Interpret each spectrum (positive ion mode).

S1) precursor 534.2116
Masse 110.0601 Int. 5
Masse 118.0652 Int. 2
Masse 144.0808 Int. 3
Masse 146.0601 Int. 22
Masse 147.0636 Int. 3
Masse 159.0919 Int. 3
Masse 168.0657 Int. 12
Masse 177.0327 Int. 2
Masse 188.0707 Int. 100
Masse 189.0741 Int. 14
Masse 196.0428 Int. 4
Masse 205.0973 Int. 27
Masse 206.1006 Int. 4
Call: Low-mass fragments fit 168.0657 C8H10NO3+, 110.0601 C6H8NO+. Candidate ion formulas, none certain: C22H36N3O10S+ (score 0.29, explains 100%). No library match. Observed at 67 s.

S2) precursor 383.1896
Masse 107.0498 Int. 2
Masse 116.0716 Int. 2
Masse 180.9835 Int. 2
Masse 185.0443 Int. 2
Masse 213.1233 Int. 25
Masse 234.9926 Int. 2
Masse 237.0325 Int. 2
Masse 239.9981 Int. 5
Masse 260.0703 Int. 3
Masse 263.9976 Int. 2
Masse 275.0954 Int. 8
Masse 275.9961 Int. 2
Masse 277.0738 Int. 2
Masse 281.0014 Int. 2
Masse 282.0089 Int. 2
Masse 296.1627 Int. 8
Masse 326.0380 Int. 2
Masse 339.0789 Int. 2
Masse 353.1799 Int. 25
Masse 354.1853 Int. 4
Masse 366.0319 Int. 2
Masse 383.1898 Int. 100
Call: Ion C15H28N4NaO6+, likely [M+Na]+ of C15H28N4O6; structure open. This scan alone may not settle the call. Confidence 0.73. Observed at 73 s.
Peak assignments: 107.0498: C7H7O+; 116.0716: C5H10NO2+; 213.1233: C10H17N2O3+; 275.0954: C7H16N4NaO6+; 353.1799: C14H26N4NaO5+; 383.1898: C15H28N4NaO6+ (precursor)

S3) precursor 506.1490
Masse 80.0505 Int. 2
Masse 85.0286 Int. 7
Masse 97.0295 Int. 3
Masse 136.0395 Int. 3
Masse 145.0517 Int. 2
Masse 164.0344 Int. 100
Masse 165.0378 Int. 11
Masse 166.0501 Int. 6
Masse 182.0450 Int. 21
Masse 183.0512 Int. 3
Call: Likely DIBOA + O-Hex-Hex, O=C1C(OC2OC(CO)C(OC3OC(CO)C(O)C(O)C3O)C(O)C2O)Oc2ccccc2N1O or a close isomer (C20H27NO14, [M+H]+). Class: Benzoxazines. Confidence 0.89. Observed at 85 s.
Peak assignments: 85.0286: C4H5O2+; 164.0344: C8H6NO3+; 166.0501: C8H8NO3+; 182.0450: C8H8NO4+
Candidates for C20H27NO14 [M+H]+, with the chance of each: DIBOA + O-Hex-Hex, O=C1C(OC2OC(CO)C(OC3OC(CO)C(O)C(O)C3O)C(O)C2O)Oc2ccccc2N1O 18%; O=C1C(OC2OC(COC3OC(CO)C(O)C(O)C3O)C(O)C(O)C2O)Oc2ccccc2N1O (in silico) 4%; not listed 78%

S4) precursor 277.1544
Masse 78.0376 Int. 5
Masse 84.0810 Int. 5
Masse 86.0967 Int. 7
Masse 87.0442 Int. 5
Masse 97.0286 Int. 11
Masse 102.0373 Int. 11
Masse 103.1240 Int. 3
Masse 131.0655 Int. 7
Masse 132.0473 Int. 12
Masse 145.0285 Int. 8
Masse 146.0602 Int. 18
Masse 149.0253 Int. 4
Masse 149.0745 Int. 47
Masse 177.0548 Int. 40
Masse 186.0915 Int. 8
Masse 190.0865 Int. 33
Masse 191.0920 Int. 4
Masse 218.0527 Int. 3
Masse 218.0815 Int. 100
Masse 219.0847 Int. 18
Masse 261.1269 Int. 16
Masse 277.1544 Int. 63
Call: Best ion formula, uncertain: C15H21N2O3+. Another ion of the same compound would help confirm this. Confidence 0.73. Observed at 92 s.
Peak assignments: 84.0810: C5H10N+; 86.0967: C5H12N+; 87.0442: C4H7O2+; 97.0286: C5H5O2+; 145.0285: C9H5O2+; 146.0602: C9H8NO+; 177.0548: C10H9O3+; 186.0915: C12H12NO+; 190.0865: C11H12NO2+; 218.0815: C12H12NO3+; 277.1544: C15H21N2O3+ (precursor)

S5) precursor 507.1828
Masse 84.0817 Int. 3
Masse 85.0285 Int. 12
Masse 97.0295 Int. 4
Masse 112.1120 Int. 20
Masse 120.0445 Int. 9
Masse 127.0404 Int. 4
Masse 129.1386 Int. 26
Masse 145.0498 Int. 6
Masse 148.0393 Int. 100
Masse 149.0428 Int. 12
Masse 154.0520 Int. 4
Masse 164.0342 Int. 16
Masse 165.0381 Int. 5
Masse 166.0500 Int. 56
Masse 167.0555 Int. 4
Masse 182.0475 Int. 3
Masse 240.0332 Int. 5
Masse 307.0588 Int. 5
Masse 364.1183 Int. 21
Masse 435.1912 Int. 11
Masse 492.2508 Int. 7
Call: Ion C20H31N2O13+, likely [M+NH4]+ of C20H27NO13; structure open. Confidence 0.75. Observed at 94 s.
Peak assignments: 85.0285: C4H5O2+; 112.1120: C7H14N+; 120.0445: C7H6NO+; 129.1386: C7H17N2+; 145.0498: C6H9O4+; 148.0393: C8H6NO2+; 164.0342: C8H6NO3+; 166.0500: C8H8NO3+

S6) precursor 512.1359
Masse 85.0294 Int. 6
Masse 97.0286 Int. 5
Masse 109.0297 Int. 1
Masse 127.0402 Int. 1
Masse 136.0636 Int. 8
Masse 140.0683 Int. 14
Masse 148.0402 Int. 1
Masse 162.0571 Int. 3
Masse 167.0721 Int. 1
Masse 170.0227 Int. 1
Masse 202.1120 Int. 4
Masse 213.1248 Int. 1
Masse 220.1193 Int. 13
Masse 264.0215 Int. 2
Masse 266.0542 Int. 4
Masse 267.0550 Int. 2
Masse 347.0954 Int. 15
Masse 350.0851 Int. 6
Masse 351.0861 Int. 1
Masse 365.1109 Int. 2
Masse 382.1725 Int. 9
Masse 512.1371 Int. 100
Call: Best ion formula, uncertain: C20H27NNaO13+. This scan alone may not settle the call. Confidence 0.76. Observed at 99 s.
Peak assignments: 97.0286: C5H5O2+; 127.0402: C7H6NNa+•; 140.0683: C5H11NNaO2+; 148.0402: C8H6NO2+; 213.1248: C13H18NaO+; 347.0954: C12H20NaO10+; 350.0851: C14H17NNaO8+; 365.1109: C17H19NO8+•; 512.1371: C20H27NNaO13+ (precursor)

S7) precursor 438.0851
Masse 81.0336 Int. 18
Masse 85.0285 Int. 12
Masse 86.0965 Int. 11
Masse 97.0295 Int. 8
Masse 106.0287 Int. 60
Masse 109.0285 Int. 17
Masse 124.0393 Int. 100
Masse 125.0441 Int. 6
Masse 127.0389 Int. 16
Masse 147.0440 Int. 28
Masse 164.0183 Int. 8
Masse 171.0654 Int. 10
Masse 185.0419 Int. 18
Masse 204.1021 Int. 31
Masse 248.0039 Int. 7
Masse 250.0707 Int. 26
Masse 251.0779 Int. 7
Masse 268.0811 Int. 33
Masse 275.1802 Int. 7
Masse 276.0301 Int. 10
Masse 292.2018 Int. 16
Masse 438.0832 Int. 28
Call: Candidate ion formulas, none certain: C19H20NO9S+ (score 0.63, explains 89%). If C19H20NO9S+: peaks explained: 268.0811 C12H14NO6+, 250.0707 C12H12NO5+, 248.0039 C7H6NO9+, 204.1021 C12H14NO2+, 185.0419 C12H9S+, 171.0654 C8H11O4+, 164.0183 C4H6NO6+, 147.0440 C9H7O2+, 127.0389 C6H7O3+, 109.0285 C6H5O2+, 85.0285 C4H5O2+, 81.0336 C5H5O+. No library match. Observed at 108 s.

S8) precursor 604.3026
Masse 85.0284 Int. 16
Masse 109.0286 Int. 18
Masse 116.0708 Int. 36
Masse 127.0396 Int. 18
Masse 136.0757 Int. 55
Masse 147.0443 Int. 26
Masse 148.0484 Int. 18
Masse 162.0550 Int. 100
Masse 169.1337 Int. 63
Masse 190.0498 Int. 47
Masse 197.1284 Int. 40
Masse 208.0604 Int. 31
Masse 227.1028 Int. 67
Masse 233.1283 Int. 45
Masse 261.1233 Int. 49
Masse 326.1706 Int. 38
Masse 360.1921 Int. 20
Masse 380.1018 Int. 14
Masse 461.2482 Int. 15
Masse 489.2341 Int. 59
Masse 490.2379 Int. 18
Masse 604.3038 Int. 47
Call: Low-mass fragments fit 169.1337 C9H17N2O+, 136.0757 C8H10NO+, 127.0396 C6H7O3+, 116.0708 C5H10NO2+, 109.0286 C6H5O2+, 85.0284 C4H5O2+. Possible markers: 136.0757 (tyrosine immonium). Formula: undetermined. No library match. Observed at 124 s.

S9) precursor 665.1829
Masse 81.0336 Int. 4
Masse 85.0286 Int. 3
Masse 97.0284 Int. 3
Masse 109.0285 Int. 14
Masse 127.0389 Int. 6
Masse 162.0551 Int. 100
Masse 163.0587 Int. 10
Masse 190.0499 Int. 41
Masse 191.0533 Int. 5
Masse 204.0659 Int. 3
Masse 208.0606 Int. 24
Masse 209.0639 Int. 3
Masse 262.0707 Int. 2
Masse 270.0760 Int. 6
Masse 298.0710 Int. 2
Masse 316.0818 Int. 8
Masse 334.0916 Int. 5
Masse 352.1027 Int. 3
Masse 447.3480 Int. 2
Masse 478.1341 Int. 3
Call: Low-mass fragments fit 127.0389 C6H7O3+, 109.0285 C6H5O2+. Formula: undetermined. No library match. Observed at 124 s.

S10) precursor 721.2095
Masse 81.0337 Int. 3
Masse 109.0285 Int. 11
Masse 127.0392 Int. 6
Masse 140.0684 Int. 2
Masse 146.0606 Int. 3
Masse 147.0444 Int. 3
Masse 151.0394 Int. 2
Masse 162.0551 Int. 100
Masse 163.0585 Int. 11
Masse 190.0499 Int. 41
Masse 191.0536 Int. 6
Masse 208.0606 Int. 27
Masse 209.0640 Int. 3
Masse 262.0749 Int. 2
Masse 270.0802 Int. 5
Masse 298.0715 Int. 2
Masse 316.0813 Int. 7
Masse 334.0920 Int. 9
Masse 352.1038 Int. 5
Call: Best ion formula, uncertain: C32H42KO16+. Another ion of the same compound would help confirm this. Some main peaks are unassigned, so the spectrum may be mixed. Observed at 139 s.

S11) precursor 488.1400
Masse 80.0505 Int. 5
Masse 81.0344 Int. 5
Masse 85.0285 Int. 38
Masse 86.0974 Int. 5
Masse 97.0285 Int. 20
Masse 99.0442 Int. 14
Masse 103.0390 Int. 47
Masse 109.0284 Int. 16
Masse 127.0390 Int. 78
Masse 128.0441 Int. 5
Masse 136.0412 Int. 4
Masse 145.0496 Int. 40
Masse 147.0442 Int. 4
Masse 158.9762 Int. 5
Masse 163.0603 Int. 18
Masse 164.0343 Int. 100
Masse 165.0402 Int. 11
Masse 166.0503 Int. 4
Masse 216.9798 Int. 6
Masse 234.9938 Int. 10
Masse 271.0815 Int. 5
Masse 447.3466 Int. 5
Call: Ion C20H26NO13+, likely [M+H]+ of C20H25NO13; structure open. Confidence 0.84. Observed at 142 s.
Peak assignments: 80.0505: C5H6N+; 81.0344: C5H5O+; 85.0285: C4H5O2+; 86.0974: C5H12N+; 97.0285: C5H5O2+; 99.0442: C5H7O2+; 103.0390: C4H7O3+; 109.0284: C6H5O2+; 127.0390: C6H7O3+; 145.0496: C6H9O4+; 147.0442: C9H7O2+; 163.0603: C6H11O5+; 164.0343: C8H6NO3+; 166.0503: C8H8NO3+; 234.9938: C3H7O12+; 271.0815: C12H15O7+

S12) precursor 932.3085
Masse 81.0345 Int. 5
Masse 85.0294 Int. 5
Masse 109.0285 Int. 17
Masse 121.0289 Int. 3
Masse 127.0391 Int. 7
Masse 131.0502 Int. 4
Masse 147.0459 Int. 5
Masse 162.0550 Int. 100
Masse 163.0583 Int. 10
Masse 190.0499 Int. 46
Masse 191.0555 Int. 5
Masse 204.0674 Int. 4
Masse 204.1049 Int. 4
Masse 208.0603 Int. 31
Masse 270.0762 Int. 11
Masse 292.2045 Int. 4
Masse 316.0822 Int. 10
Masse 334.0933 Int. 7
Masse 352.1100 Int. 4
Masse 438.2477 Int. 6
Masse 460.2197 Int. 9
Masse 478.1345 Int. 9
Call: Low-mass fragments fit 127.0391 C6H7O3+, 109.0285 C6H5O2+. Formula: undetermined. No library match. Observed at 150 s.

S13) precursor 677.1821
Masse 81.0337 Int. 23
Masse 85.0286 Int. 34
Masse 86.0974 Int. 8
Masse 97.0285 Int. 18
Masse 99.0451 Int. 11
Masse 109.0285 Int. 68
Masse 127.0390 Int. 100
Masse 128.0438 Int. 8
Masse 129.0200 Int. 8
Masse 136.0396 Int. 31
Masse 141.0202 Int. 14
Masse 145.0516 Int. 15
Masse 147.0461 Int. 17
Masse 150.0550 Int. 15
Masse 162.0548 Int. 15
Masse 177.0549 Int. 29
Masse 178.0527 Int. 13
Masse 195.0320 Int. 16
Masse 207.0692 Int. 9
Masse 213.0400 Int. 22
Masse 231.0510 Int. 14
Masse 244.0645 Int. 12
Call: Low-mass fragments fit 127.0390 C6H7O3+, 109.0285 C6H5O2+, 97.0285 C5H5O2+, 85.0286 C4H5O2+, 81.0337 C5H5O+. Formula: undetermined. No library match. Observed at 157 s.

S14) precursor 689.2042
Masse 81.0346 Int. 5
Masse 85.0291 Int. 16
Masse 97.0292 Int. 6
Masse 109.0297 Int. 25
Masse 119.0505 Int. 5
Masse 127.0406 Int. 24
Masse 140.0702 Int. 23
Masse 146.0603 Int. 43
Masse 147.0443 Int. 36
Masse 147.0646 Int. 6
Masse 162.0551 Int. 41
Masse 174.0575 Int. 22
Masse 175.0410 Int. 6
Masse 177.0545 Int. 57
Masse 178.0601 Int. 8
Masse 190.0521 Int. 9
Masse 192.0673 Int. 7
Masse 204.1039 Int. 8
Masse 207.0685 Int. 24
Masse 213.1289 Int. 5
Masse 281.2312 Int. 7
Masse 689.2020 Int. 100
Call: Low-mass fragments fit 85.0291 C4H5O2+. Formula: undetermined. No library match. Observed at 171 s.

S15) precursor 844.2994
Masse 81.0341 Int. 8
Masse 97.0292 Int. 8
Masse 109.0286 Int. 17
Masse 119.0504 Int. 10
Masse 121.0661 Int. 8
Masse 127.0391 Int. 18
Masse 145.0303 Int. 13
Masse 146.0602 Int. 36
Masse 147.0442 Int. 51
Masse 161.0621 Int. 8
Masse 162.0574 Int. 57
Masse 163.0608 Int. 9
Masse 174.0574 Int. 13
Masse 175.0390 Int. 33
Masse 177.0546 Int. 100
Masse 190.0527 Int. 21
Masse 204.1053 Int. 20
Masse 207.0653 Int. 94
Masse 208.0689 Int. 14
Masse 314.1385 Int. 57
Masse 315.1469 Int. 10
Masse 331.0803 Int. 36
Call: Ion C41H50NO18+, likely [M+H]+ of C41H49NO18; structure open. Confidence 0.85. Observed at 177 s.
Peak assignments: 81.0341: C5H5O+; 97.0292: C5H5O2+; 109.0286: C6H5O2+; 127.0391: C6H7O3+; 146.0602: C9H8NO+; 147.0442: C9H7O2+; 175.0390: C10H7O3+; 177.0546: C10H9O3+; 207.0653: C11H11O4+; 314.1385: C18H20NO4+; 331.0803: C17H15O7+

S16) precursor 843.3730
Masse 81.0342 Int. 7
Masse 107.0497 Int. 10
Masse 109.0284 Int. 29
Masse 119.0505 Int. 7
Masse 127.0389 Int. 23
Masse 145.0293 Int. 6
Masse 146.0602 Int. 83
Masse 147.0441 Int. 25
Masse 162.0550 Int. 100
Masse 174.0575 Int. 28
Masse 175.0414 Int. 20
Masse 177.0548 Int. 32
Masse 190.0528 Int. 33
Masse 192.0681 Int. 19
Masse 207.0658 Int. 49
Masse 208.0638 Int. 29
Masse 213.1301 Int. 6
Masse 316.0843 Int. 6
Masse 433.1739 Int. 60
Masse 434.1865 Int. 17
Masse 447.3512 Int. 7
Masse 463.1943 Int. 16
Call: Low-mass fragments fit 127.0389 C6H7O3+, 109.0284 C6H5O2+, 107.0497 C7H7O+, 81.0342 C5H5O+. Formula: undetermined. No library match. Observed at 190 s.

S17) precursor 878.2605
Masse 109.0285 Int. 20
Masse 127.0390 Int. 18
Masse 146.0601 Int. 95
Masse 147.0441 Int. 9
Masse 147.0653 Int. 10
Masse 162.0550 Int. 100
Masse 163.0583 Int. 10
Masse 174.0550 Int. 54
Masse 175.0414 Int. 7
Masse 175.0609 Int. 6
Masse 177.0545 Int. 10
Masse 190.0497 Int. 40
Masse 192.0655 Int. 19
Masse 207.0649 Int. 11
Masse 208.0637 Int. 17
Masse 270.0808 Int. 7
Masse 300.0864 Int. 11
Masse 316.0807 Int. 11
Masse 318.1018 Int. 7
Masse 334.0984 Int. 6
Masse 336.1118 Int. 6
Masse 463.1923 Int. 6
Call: Low-mass fragments fit 127.0390 C6H7O3+, 109.0285 C6H5O2+. Formula: undetermined. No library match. Observed at 191 s.

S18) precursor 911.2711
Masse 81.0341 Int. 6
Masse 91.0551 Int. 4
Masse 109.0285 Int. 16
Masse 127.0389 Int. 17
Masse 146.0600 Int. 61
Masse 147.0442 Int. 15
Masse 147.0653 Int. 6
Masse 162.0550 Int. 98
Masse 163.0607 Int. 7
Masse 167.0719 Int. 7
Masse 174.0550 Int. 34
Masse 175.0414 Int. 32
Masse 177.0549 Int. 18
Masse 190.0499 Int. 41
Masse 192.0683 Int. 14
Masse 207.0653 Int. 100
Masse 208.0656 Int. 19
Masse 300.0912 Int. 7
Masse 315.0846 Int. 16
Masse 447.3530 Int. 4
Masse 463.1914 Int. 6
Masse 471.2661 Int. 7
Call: Low-mass fragments fit 127.0389 C6H7O3+, 109.0285 C6H5O2+, 81.0341 C5H5O+. Formula: undetermined. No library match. Observed at 193 s.

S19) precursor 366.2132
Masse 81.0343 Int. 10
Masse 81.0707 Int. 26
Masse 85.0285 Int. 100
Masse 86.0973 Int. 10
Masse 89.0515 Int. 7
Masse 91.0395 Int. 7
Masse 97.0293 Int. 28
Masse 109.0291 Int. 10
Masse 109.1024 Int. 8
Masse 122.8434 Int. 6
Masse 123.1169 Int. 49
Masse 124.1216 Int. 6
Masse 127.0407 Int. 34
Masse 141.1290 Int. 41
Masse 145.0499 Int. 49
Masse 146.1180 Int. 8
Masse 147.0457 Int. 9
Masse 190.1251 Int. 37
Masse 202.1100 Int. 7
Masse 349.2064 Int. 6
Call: Low-mass fragments fit 146.1180 C7H16NO2+, 123.1169 C9H15+, 109.0291 C6H5O2+, 91.0395 C3H7O3+, 85.0285 C4H5O2+. Formula: undetermined. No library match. Observed at 195 s.

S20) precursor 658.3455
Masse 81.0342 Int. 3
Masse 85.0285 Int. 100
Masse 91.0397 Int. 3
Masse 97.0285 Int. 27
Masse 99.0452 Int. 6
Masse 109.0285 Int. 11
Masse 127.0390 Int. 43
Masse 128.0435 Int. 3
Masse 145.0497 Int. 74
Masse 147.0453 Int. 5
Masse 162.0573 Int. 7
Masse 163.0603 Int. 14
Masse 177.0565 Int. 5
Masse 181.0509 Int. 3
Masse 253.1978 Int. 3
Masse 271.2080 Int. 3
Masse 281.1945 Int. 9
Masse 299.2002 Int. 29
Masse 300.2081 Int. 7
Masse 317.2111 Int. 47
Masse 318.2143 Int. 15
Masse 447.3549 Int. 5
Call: Ion C32H52NO13+, likely [M+NH4]+ of C32H48O13; structure open. Confidence 0.79. Observed at 218 s.
Peak assignments: 85.0285: C4H5O2+; 97.0285: C5H5O2+; 109.0285: C6H5O2+; 127.0390: C6H7O3+; 145.0497: C6H9O4+; 163.0603: C6H11O5+; 299.2002: C20H27O2+; 317.2111: C20H29O3+

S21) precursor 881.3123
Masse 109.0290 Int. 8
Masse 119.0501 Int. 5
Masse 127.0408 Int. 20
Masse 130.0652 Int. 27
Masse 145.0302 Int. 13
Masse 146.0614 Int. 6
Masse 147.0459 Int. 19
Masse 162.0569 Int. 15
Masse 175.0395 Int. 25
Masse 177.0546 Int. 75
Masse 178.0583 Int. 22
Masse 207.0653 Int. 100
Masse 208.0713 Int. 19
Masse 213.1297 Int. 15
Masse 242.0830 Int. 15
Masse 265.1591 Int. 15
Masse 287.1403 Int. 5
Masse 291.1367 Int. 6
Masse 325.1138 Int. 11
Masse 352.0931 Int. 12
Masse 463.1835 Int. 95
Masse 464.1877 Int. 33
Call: Low-mass fragments fit 130.0652 C9H8N+, 109.0290 C6H5O2+. Possible markers: 130.0652 (indole methylene). Formula: undetermined. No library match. Observed at 226 s.

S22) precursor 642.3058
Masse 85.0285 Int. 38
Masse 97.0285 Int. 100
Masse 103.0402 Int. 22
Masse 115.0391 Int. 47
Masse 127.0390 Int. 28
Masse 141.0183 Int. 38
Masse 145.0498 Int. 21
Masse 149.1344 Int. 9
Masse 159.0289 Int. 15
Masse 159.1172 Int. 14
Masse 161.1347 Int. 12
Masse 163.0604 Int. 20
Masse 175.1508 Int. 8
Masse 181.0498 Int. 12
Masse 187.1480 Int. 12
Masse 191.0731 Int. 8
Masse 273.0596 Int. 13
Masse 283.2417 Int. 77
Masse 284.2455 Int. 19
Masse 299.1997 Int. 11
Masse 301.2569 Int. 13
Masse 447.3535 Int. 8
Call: Low-mass fragments fit 159.1172 C12H15+, 127.0390 C6H7O3+, 115.0391 C5H7O3+, 97.0285 C5H5O2+, 85.0285 C4H5O2+. Candidate ion formulas, none certain: C30H48N3O10S+ (score 0.12, explains 88%). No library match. Observed at 229 s.

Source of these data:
Organism or sample type: Zea mays
Instrument: Q-Exactive
Study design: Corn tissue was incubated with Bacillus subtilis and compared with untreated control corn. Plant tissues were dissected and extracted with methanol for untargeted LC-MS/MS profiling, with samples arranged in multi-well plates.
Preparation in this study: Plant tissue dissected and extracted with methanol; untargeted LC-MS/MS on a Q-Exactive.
Material: corn plant tissue
Extract: methanol
Treatment: untreated control
Project: Corn-Bacillus Interaction V
